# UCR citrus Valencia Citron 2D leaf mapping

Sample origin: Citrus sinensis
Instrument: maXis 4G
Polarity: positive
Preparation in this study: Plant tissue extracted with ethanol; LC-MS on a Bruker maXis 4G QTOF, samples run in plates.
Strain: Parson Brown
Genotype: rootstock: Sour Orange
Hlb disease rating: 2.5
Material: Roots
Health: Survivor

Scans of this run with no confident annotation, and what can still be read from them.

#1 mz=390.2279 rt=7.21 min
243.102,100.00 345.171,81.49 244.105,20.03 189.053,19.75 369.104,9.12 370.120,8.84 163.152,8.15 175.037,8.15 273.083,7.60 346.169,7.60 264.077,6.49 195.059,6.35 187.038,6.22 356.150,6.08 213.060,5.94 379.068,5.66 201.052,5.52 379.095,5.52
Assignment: Mass differences fit C2H7N to 345.171. Best ion formula, uncertain: C22H32NO5+. This scan alone may not settle the call.

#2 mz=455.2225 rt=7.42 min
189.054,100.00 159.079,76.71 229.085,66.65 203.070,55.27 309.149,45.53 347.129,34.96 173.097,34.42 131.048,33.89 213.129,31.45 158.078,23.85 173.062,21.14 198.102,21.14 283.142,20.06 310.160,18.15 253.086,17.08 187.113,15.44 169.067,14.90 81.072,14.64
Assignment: Formula: undetermined. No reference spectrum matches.

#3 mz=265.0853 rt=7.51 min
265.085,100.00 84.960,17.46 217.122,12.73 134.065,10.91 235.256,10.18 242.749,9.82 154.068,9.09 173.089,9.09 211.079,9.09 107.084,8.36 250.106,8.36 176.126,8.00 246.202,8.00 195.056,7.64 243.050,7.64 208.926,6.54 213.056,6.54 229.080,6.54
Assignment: Best ion formula, uncertain: C15H14NaO3+. Another ion of the same compound would help confirm this.

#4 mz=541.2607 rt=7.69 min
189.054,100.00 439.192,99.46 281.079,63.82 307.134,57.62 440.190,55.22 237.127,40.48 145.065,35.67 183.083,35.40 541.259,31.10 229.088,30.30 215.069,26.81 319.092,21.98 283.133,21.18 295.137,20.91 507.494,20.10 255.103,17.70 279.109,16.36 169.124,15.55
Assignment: Small ions: 169.124 C10H17O2+. Formula: undetermined. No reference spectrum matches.

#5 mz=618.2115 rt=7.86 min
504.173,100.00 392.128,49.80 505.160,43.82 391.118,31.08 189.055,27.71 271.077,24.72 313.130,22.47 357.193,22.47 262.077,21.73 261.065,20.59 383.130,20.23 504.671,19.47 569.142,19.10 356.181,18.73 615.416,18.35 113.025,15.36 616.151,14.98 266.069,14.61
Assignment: Small ions: 113.025 C5H5O3+. Formula: undetermined. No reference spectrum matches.

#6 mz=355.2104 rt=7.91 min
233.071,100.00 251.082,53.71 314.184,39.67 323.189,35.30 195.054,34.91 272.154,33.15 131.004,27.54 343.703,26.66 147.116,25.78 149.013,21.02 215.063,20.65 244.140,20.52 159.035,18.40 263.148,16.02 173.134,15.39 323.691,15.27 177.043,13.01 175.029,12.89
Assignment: Small ions: 173.134 C13H17+. Formula: undetermined. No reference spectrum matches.

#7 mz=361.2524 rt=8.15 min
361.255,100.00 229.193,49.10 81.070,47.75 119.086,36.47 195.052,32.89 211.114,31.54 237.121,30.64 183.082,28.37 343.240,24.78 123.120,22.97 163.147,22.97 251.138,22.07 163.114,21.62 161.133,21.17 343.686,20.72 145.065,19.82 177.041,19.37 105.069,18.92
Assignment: Small ions: 161.133 C12H17+. Formula: undetermined. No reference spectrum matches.

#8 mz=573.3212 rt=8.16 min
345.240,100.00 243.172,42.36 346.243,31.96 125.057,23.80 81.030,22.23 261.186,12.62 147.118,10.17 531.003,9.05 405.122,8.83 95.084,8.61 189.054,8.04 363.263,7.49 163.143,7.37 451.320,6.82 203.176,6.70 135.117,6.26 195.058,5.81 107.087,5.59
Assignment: Main product ions: 345.240 C20H34NaO3+, 243.172 C15H24NaO+. Best ion formula, uncertain: C34H46NaO6+.

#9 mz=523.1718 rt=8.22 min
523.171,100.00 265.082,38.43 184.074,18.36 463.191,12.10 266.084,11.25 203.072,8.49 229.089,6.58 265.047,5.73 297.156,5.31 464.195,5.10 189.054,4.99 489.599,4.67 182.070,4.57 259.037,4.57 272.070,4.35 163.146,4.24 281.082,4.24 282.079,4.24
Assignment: Formula: undetermined. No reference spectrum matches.

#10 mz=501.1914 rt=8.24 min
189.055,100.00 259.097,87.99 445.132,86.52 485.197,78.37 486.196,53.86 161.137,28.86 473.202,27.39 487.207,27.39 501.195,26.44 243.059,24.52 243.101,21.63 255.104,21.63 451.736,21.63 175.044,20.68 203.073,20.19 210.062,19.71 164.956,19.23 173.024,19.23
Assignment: Mass differences fit C4H8 to 445.132. Formula: undetermined. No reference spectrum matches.

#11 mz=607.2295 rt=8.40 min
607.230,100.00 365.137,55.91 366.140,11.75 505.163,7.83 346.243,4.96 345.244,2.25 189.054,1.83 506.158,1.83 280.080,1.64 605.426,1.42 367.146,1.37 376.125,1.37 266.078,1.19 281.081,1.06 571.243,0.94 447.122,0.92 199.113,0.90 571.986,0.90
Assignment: Best ion formula, uncertain: C35H36NaO8+.

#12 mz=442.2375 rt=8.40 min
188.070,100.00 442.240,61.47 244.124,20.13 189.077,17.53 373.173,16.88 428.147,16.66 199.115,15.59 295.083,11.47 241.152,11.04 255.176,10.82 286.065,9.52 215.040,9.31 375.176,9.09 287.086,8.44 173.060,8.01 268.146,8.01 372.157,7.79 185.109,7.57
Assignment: Tentative formulas, best first: C21H36N3O5S+ (score 0.08, explains 82%). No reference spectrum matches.

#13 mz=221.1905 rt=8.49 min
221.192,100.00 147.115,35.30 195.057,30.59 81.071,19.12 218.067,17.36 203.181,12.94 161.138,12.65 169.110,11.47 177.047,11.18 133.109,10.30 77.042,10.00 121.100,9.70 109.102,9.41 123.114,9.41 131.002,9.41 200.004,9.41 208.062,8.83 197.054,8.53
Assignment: Mass differences fit H2O to 203.181. Fragment formulas: 203.181 C15H23+, 109.102 C8H13+, 81.071 C6H9+. Best ion formula, uncertain: C15H25O+.

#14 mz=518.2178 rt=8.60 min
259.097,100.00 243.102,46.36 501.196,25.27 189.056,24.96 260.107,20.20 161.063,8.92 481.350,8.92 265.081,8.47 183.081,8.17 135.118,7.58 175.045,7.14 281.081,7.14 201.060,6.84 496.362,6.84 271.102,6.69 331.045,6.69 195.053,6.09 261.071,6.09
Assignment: Mass differences fit NH3 to 501.196. Small ions: 135.118 C10H15+. Formula: undetermined. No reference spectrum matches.

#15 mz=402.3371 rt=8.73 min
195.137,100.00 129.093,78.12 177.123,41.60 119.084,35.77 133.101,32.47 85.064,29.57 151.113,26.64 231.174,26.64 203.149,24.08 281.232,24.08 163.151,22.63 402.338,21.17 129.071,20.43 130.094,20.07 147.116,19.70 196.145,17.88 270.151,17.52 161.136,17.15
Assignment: Small ions: 151.113 C10H15O+, 129.093 C7H13O2+, 129.071 C10H9+. Formula: undetermined. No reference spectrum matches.

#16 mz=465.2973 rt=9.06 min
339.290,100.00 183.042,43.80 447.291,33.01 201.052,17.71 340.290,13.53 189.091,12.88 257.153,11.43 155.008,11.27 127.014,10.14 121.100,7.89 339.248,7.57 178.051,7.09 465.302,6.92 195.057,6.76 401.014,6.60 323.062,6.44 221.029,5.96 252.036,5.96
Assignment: Mass differences fit H2O to 447.291. Main product ions: 447.291 C23H44O6P+, 339.290 C21H39O3+, 183.042 C5H12O5P+. Likely formula C23H45O7P ([M+H]+, ion C23H46O7P+).
Candidates for C23H45O7P [M+H]+, with the chance of each: 38% CCCCCCCCC=CCCCCCCCC(=O)OCC(O)COP(=O)(O)OCC; 31% CCCCCCCCC=CCCCCCCCC(=O)OCC(O)COP(=O)(OC)OC; 31% not listed

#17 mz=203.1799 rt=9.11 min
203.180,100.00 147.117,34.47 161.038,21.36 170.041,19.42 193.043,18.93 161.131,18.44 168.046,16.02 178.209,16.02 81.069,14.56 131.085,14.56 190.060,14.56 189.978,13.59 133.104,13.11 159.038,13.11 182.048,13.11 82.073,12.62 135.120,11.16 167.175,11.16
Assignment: Mass differences fit C4H8 to 147.117. Main product ions: 147.117 C11H15+, 131.085 C10H11+, 81.069 C6H9+. Best ion formula, uncertain: C15H23+.

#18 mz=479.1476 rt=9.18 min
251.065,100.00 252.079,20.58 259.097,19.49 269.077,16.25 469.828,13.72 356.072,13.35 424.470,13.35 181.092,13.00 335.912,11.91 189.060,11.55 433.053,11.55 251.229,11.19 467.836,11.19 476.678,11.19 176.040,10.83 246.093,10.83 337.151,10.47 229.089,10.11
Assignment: Best ion formula, uncertain: C28H24NaO6+. Another ion of the same compound would help confirm this. Much of the strong signal is not assigned to this ion.

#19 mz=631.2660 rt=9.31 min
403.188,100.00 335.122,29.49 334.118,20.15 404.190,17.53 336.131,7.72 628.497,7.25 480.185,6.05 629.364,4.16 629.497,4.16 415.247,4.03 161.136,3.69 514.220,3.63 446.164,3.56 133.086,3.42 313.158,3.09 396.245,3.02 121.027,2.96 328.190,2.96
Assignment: Likely formula C38H40O7 ([M+Na]+, ion C38H40NaO7+).
Candidates for C38H40O7 [M+Na]+, with the chance of each: 14% C=CC(C)(C)c1cc2c(OC3CC(C)(C)Oc4ccc5ccc(=O)oc5c43)c3c(c(C(C)(C)C=C)c2oc1=O)OC(C)(C)C=C3 (in silico); 86% not listed

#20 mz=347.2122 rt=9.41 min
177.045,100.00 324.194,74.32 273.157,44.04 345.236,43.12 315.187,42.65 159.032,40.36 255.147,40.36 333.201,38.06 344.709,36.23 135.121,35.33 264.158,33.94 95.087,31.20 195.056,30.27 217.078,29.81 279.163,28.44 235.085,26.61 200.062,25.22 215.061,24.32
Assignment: Mass differences fit CH4O to 315.187. Small ions: 95.087 C7H11+. Formula: undetermined. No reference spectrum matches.

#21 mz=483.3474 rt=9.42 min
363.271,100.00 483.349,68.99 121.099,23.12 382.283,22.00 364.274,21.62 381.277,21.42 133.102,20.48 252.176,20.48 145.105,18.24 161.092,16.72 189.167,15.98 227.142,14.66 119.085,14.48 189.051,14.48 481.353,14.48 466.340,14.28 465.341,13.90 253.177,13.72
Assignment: Mass differences fit H2O to 465.341. Fragment formulas: 381.277 C26H37O2+, 363.271 C26H35O+. Best ion formula, uncertain: C31H47O4+.

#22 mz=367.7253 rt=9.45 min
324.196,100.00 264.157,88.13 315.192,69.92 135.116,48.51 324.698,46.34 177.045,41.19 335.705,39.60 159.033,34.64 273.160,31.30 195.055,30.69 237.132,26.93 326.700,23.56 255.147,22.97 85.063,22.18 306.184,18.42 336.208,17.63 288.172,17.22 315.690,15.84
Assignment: Formula: undetermined. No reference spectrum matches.

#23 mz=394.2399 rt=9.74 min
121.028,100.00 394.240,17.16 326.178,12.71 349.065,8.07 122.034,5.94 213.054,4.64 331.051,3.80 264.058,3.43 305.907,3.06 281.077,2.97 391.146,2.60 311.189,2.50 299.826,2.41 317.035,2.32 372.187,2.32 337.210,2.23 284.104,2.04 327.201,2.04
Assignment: Mass differences fit C5H8 to 326.178. Tentative formulas, best first: C25H32NO3+ (score 0.22, explains 42%). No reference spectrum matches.

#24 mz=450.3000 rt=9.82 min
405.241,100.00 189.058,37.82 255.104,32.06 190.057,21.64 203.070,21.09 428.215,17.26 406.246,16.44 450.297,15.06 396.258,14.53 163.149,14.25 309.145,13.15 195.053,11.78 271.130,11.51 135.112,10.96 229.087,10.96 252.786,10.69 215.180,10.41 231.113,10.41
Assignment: Best ion formula, uncertain: C29H40NO3+. This scan alone may not settle the call.

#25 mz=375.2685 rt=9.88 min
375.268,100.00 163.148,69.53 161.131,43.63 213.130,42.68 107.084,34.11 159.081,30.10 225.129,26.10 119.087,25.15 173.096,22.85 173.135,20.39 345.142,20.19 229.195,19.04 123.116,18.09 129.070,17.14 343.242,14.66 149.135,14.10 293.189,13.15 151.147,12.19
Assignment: Mass differences fit CH4O to 343.242. Formula: undetermined. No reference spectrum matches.
